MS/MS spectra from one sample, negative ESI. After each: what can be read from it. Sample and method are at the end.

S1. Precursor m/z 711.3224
59.0137 ... 5 (C2H3O2-); 71.0138 ... 4 (C3H3O2-); 133.0294 ... 17 (C8H5O2-); 134.0374 ... 11 (C8H6O2-•); 135.0451 ... 100 (C8H7O2-); 136.0484 ... 5; 161.0242 ... 43 (C9H5O3-); 179.0347 ... 50 (C9H7O4-)
193.0502 ... 6 (C10H9O4-); 711.3220 ... 70 (precursor)
-> Best ion formula, uncertain: C35H51O15-. (p = 0.51). CE 27.5.

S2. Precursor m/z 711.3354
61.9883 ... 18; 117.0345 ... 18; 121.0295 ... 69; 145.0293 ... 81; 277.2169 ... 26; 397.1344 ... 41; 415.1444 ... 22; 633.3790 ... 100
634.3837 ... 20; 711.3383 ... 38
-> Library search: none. Formula: undetermined. Small ions: 117.0345 C8H5O-. CE 27.5.

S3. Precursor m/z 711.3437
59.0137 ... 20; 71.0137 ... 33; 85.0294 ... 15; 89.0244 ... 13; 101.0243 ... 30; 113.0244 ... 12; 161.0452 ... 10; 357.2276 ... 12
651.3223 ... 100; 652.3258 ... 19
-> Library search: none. Formula: undetermined. Precursor loses C2H4O2 to 651.3223. Small ions: 113.0244 C5H5O3-, 101.0243 C4H5O3-, 89.0244 C3H5O3-, 85.0294 C4H5O2-, 71.0137 C3H3O2-, 59.0137 C2H3O2-. CE 27.5.

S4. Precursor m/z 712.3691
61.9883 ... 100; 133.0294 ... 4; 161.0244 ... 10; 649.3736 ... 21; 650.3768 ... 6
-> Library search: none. Candidate ion formulas, none certain: C32H59NO14P- (100% of fragment height). CE 27.5.

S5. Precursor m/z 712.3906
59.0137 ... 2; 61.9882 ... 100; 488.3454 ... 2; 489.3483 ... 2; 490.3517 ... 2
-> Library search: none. Candidate ion formulas, none certain: C40H58NO8S- (100% of fragment height). CE 27.5.

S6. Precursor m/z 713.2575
61.9882 ... 9; 117.0344 ... 7 (C8H5O-); 134.0373 ... 89 (C8H6O2-•); 149.0607 ... 8 (C9H9O2-); 160.0164 ... 10; 163.0397 ... 8 (C9H7O3-); 175.0398 ... 10 (C10H7O3-); 193.0503 ... 100 (C10H9O4-)
677.2805 ... 35; 678.2833 ... 6
-> [M-H]- of C40H42O12; a weak lead is COc1ccc(C=CC(=O)OCC(Cc2ccc(O)c(OC)c2)C(COC(=O)C=Cc2ccc(O)c(OC)c2)Cc2ccc(O)c(OC)c2)cc1O or something close to it. Class: Dibenzylbutane lignans. (p = 0.52). CE 27.5.
Ranked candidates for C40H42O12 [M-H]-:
- 30% COc1cc(C=CC(=O)OCC(Cc2ccc(O)c(OC)c2)C(COC(=O)C=Cc2ccc(O)c(OC)c2)Cc2ccc(O)c(OC)c2)ccc1O
- 17% COc1ccc(C=CC(=O)OCC(Cc2ccc(O)c(OC)c2)C(COC(=O)C=Cc2ccc(O)c(OC)c2)Cc2ccc(O)c(OC)c2)cc1O
- 53% not listed

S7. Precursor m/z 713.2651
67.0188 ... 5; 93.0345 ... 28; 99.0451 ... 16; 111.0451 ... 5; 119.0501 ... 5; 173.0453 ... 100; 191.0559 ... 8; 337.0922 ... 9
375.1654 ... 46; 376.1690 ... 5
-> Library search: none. Candidate ion formulas, none certain: C27H46N4O16P- (100% of fragment height). Small ions: 99.0451 C5H7O2-, 93.0345 C6H5O-, 67.0188 C4H3O-. CE 27.5.

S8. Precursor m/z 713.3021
59.0137 ... 41 (C2H3O2-); 71.0137 ... 21 (C3H3O2-); 89.0243 ... 18 (C3H5O3-); 99.0452 ... 12 (C5H7O2-); 101.0242 ... 14 (C4H5O3-); 113.0244 ... 10 (C5H5O3-); 189.1283 ... 28 (C13H17O-); 533.2382 ... 100
534.2421 ... 17; 713.3020 ... 39 (precursor)
-> Likely formula C34H50O16 ([M-H]-, ion C34H49O16-). (p = 0.91). CE 27.5.

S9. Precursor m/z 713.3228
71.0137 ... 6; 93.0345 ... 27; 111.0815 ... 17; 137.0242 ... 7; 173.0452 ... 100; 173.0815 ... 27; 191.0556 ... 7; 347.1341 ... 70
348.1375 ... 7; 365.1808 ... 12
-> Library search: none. Formula: undetermined. Small ions: 111.0815 C7H11O-, 93.0345 C6H5O-, 71.0137 C3H3O2-. CE 27.5.

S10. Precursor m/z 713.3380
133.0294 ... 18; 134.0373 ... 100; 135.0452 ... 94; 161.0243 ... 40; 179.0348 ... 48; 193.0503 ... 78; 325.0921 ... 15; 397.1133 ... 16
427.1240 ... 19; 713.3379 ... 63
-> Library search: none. Formula: undetermined. CE 27.5.

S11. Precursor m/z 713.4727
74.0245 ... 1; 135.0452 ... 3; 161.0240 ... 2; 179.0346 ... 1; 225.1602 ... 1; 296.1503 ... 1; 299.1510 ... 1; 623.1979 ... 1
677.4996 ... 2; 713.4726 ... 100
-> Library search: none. Formula: undetermined. Small ions: 74.0245 C2H4NO2-. CE 27.5.

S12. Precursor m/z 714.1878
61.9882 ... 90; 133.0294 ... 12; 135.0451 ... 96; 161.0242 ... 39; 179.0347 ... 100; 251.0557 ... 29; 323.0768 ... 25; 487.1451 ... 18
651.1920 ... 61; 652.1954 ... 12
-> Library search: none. Formula: undetermined. CE 27.5.

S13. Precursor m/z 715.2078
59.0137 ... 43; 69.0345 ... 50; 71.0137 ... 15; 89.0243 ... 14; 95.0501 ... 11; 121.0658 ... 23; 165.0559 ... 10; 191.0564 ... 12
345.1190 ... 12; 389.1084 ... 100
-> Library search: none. Candidate ion formulas, none certain: C25H40N4O18P- (100% of fragment height). Small ions: 121.0658 C8H9O-, 95.0501 C6H7O-, 89.0243 C3H5O3-, 71.0137 C3H3O2-, 69.0345 C4H5O-, 59.0137 C2H3O2-. CE 27.5.

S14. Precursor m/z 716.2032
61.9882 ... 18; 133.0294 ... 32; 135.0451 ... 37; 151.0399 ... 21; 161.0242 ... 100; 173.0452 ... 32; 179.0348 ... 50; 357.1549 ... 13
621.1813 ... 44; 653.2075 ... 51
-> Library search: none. Formula: undetermined. CE 27.5.

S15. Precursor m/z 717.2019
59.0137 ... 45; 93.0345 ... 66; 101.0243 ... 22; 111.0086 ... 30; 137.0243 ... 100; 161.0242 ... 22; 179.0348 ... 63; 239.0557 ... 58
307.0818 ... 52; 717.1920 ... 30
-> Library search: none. Formula: undetermined. Small ions: 137.0243 C7H5O3-, 111.0086 C5H3O3-, 101.0243 C4H5O3-, 93.0345 C6H5O-, 59.0137 C2H3O2-. CE 27.5.

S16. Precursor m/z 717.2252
85.0293 ... 24 (C4H5O2-); 113.0244 ... 39 (C5H5O3-); 149.0244 ... 21 (C8H5O3-); 150.0321 ... 97 (C8H6O3-•); 165.0554 ... 100 (C9H9O3-); 195.0659 ... 69 (C10H11O4-); 329.1390 ... 38; 477.1911 ... 30
525.2126 ... 47 (C29H33O9- loss of C2H8O10); 717.2239 ... 27 (precursor)
-> Best ion formula, uncertain: C31H41O19-. (p = 0.86). CE 27.5.

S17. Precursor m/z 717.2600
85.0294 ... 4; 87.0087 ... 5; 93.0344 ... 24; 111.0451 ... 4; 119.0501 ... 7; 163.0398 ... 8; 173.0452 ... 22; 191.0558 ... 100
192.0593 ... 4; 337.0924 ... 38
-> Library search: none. Formula: undetermined. Small ions: 119.0501 C8H7O-, 93.0344 C6H5O-. CE 27.5.

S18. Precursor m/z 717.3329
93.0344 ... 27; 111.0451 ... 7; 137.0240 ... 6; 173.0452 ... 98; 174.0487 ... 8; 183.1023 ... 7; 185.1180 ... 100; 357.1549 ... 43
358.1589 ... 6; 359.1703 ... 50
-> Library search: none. Formula: undetermined. Small ions: 111.0451 C6H7O2-, 93.0344 C6H5O-. CE 27.5.

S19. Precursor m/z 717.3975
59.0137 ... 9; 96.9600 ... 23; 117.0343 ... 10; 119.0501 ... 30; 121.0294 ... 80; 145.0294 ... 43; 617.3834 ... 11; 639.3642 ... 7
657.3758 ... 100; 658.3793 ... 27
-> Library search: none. Formula: undetermined. Small ions: 121.0294 C7H5O2-, 119.0501 C8H7O-, 59.0137 C2H3O2-. CE 27.5.

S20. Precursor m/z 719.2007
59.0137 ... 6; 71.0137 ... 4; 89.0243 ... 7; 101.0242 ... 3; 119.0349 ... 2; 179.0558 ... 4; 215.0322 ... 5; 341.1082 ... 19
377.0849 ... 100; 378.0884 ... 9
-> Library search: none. Formula: undetermined. Small ions: 89.0243 C3H5O3-, 59.0137 C2H3O2-. CE 27.5.

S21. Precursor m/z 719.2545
71.0138 ... 8 (C3H3O2-); 85.0294 ... 8 (C4H5O2-); 113.0244 ... 16 (C5H5O3-); 133.0294 ... 42 (C8H5O2-); 135.0451 ... 10 (C8H7O2-); 161.0242 ... 100 (C9H5O3-); 202.0630 ... 9; 231.1020 ... 7
557.2236 ... 12 (C26H37O13- loss of C9H6O3); 719.2545 ... 61 (precursor)
-> Likely formula C35H44O16 ([M-H]-, ion C35H43O16-). (p = 0.86). CE 27.5.

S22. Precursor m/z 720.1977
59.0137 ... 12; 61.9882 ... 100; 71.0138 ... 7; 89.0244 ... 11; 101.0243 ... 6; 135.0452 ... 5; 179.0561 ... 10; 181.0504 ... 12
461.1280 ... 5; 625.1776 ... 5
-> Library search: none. Formula: undetermined. Small ions: 101.0243 C4H5O3-, 89.0244 C3H5O3-, 71.0138 C3H3O2-, 59.0137 C2H3O2-. CE 27.5.

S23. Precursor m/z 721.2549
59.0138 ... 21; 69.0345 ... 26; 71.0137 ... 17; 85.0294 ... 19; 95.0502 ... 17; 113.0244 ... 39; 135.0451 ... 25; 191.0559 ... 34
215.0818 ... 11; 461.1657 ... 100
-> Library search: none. Candidate ion formulas, none certain: C36H41N4O10S- (97% of fragment height). Small ions: 113.0244 C5H5O3-, 95.0502 C6H7O-, 85.0294 C4H5O2-, 71.0137 C3H3O2-, 69.0345 C4H5O-, 59.0138 C2H3O2-. CE 27.5.

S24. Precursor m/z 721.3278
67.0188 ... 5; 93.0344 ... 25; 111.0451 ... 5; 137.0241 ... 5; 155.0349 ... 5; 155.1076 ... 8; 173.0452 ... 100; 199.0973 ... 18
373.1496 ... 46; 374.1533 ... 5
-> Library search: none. Formula: undetermined. Small ions: 111.0451 C6H7O2-, 93.0344 C6H5O-. CE 27.5.

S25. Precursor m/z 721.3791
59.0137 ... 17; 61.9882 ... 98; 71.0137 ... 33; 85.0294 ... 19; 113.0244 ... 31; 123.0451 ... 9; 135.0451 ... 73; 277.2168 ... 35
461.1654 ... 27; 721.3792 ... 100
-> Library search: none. Formula: undetermined. Small ions: 123.0451 C7H7O2-, 113.0244 C5H5O3-, 85.0294 C4H5O2-, 71.0137 C3H3O2-, 59.0137 C2H3O2-. CE 27.5.

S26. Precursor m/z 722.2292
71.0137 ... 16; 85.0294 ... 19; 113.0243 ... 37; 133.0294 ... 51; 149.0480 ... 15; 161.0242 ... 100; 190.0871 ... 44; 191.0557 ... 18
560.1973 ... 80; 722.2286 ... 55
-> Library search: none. Formula: undetermined. Small ions: 113.0243 C5H5O3-, 85.0294 C4H5O2-, 71.0137 C3H3O2-. CE 27.5.

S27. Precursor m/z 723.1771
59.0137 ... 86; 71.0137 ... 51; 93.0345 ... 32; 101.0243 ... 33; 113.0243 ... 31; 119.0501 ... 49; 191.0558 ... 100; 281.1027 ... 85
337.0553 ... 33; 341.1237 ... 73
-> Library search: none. Formula: undetermined. Small ions: 119.0501 C8H7O-, 113.0243 C5H5O3-, 101.0243 C4H5O3-, 93.0345 C6H5O-, 71.0137 C3H3O2-, 59.0137 C2H3O2-. CE 27.5.

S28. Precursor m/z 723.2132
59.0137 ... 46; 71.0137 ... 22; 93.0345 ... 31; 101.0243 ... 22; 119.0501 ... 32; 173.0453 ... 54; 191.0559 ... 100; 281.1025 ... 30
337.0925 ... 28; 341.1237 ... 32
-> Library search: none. Formula: undetermined. Small ions: 119.0501 C8H7O-, 101.0243 C4H5O3-, 93.0345 C6H5O-, 71.0137 C3H3O2-, 59.0137 C2H3O2-. CE 27.5.

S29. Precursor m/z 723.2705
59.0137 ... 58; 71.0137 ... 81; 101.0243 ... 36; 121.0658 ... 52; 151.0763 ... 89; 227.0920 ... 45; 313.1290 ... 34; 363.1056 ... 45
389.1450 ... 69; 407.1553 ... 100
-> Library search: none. Formula: undetermined. Small ions: 121.0658 C8H9O-, 101.0243 C4H5O3-, 71.0137 C3H3O2-, 59.0137 C2H3O2-. CE 27.5.

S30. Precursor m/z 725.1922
59.0137 ... 10 (C2H3O2-); 133.0294 ... 10 (C8H5O2-); 135.0451 ... 33 (C8H7O2-); 161.0242 ... 29 (C9H5O3-); 179.0347 ... 37 (C9H7O4-); 191.0558 ... 100 (C7H11O6-); 203.0347 ... 19 (C11H7O4-); 281.0667 ... 19 (C13H13O7-)
353.0870 ... 15; 371.0976 ... 31
-> Best ion formula, uncertain: C32H37O19-. (p = 0.81). CE 27.5.

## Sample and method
Source given for the study: Osmanthus fragrans
Mass spectrometer: Q Exactive
Data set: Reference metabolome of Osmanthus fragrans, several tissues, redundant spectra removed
